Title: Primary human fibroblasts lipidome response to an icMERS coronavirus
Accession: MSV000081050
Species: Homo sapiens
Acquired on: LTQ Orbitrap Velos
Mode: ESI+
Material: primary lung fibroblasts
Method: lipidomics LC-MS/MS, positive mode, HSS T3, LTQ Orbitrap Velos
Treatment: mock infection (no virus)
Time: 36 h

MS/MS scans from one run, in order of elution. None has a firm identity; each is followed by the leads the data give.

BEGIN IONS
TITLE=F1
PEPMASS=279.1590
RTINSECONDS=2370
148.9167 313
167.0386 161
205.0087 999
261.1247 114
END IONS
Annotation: Best ion formula, uncertain: C16H23O4+. A better scan would help confirm this. Much of the strong signal is not assigned to this ion.

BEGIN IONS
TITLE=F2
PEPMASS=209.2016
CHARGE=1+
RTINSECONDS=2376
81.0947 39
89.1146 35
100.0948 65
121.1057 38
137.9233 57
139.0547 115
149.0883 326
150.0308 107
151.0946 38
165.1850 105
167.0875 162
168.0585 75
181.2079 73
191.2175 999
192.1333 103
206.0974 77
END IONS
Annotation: Best ion formula, uncertain: C13H25N2+. A better scan would help confirm this. Much of the strong signal is not assigned to this ion.

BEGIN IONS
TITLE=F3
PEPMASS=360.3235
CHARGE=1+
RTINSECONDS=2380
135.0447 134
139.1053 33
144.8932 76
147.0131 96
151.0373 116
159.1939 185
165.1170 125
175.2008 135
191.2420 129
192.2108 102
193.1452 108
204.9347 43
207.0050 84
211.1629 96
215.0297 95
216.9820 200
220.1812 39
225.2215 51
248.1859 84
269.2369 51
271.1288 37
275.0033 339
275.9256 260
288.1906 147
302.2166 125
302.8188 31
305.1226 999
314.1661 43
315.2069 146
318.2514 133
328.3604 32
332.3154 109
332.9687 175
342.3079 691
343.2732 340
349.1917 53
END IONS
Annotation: Composition C22H43NNaO+; not identified further. Another ion of the same compound would help confirm this. Much of the strong signal is not assigned to this ion.

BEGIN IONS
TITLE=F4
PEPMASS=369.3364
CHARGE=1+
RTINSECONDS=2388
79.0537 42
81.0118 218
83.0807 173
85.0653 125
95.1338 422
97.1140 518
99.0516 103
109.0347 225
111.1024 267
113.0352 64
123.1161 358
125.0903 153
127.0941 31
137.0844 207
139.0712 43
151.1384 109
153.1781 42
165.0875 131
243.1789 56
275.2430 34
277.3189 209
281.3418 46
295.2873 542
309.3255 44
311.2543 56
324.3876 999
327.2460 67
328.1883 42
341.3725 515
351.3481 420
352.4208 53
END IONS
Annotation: Composition C23H45O3+; not identified further. A better scan would help confirm this.

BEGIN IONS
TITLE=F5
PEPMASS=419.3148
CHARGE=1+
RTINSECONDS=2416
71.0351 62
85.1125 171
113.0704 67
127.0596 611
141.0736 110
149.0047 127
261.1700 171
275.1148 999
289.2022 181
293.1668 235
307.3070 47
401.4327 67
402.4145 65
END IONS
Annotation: Composition C26H43O4+; not identified further. A better scan would help confirm this. Much of the strong signal is not assigned to this ion.

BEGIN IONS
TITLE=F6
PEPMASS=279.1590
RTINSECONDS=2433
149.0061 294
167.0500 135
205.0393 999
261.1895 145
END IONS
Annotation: Composition C16H23O4+; not identified further. A better scan would help confirm this. Much of the strong signal is not assigned to this ion.

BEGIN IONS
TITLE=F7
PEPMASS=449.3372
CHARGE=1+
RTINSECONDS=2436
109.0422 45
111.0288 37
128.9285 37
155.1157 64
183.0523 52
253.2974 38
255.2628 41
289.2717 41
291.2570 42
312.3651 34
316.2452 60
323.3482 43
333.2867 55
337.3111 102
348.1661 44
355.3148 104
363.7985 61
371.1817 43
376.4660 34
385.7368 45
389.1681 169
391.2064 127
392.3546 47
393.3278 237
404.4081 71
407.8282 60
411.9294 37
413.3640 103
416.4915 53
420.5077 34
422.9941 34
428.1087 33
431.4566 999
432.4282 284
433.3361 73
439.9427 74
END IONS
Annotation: Best ion formula, uncertain: C26H45N2O4+. A better scan would help confirm this. Much of the strong signal is not assigned to this ion.

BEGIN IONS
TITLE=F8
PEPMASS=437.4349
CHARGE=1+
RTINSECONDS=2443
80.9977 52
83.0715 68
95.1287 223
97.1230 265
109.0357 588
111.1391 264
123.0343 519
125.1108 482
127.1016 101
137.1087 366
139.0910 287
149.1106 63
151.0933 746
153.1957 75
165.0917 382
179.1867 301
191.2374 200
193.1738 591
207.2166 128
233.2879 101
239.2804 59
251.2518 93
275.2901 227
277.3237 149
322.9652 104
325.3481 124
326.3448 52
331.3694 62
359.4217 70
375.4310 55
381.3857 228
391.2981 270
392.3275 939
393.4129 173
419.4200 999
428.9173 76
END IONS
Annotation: Composition C29H57O2+; not identified further. A better scan would help confirm this. Much of the strong signal is not assigned to this ion.

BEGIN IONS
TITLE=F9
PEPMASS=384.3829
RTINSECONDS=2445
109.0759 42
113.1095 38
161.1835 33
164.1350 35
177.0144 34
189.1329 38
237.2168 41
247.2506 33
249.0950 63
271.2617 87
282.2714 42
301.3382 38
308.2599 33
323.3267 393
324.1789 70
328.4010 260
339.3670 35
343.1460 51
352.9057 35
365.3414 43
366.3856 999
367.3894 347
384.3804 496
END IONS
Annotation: Best ion formula, uncertain: C24H50NO2+. Much of the strong signal is not assigned to this ion.

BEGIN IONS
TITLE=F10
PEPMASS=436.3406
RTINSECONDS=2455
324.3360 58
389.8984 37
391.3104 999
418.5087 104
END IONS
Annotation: Best ion formula, uncertain: C26H46NO4+. A better scan would help confirm this.

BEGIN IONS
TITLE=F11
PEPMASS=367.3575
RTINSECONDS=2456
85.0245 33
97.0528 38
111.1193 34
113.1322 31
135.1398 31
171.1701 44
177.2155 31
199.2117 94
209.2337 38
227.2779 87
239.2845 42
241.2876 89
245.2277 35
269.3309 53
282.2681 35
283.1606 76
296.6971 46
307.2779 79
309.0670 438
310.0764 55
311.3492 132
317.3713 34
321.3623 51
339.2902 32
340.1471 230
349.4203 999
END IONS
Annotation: Best ion formula, uncertain: C24H47O2+. A better scan would help confirm this. Much of the strong signal is not assigned to this ion.

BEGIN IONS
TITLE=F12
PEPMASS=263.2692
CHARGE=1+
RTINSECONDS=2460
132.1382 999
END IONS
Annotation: Best ion formula, uncertain: C14H35N2O2+. (p = 0.74).
Assigned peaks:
132.1382 C7H18NO+

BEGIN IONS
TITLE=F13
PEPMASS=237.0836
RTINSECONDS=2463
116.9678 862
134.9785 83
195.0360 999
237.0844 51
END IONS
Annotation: Reads as calcium adduct ion (CaC8H21O3S+). (p = 0.93)

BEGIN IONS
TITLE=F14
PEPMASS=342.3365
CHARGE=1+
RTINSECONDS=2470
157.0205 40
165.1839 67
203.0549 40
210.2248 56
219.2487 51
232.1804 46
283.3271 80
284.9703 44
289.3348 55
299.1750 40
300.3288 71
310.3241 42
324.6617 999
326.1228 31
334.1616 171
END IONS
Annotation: Best ion formula, uncertain: C21H44NO2+. A better scan would help confirm this. Much of the strong signal is not assigned to this ion.

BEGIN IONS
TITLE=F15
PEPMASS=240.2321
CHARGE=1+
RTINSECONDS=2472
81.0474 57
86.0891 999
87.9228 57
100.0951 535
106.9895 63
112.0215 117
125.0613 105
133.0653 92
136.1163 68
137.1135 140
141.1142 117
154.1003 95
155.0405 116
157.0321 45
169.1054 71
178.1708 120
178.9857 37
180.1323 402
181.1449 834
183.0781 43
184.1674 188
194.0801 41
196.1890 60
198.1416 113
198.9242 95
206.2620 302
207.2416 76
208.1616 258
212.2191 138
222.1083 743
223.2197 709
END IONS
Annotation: Best ion formula, uncertain: C15H30NO+. A better scan would help confirm this. Much of the strong signal is not assigned to this ion.
